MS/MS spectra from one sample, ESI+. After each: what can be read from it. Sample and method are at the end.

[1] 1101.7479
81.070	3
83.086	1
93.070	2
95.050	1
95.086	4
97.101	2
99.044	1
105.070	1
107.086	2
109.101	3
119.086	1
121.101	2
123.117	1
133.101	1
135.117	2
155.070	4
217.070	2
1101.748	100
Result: By mass alone: 155.070 C8H11O3+, 119.086 C9H11+, 109.101 C8H13+, 107.086 C8H11+, 105.070 C8H9+, 99.044 C5H7O2+, 97.101 C7H13+, 95.086 C7H11+, 95.050 C6H7O+, 83.086 C6H11+. No confident formula. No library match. tR 10.4 min.

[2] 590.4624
57.071	15	C4H9+
60.045	100	C2H6NO+
67.055	19	C5H7+
74.097	35	C4H12N+
79.055	13	C6H7+
81.070	34	C6H9+
93.070	13	C7H9+
95.086	23	C7H11+
109.065	15	C7H9O+
109.102	14	C8H13+
136.076	24	C8H10NO+
137.060	46	C8H9O2+
142.086	26	C7H12NO2+
154.086	79	C8H12NO2+
155.070	16	C8H11O3+
172.097	47	C8H14NO3+
190.107	21	C8H16NO4+
572.451	22	C32H62NO7+ (H2O lost)
Result: Ion C32H64NO8+, likely [M+H]+ of C32H63NO8; structure open. Estimated probability 0.76. tR 10.4 min.

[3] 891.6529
62.061	2
69.071	2	C5H9+
74.097	9
81.070	4	C6H9+
93.070	2	C7H9+
95.086	4	C7H11+
99.069	4
107.086	3	C8H11+
109.102	3	C8H13+
121.101	3
133.101	2
135.117	2
191.179	2	C14H23+
214.181	4
607.382	2	C32H56NaO9+
819.559	3	C45H80NaO11+ (C5H12 lost)
820.562	2
891.654	100	precursor
Result: Best ion formula, uncertain: C50H92NaO11+. This ion alone may not settle the call. Estimated probability 0.81. tR 10.4 min.

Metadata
Source given for the study: environmental samples
MS platform: Q Exactive HF
Study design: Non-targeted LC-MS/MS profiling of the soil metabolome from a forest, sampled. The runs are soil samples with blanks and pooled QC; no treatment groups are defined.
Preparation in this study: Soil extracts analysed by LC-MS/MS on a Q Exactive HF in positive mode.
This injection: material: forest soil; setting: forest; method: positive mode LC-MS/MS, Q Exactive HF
Dataset: Tuebingen Forest Soil Meta-Metabolome
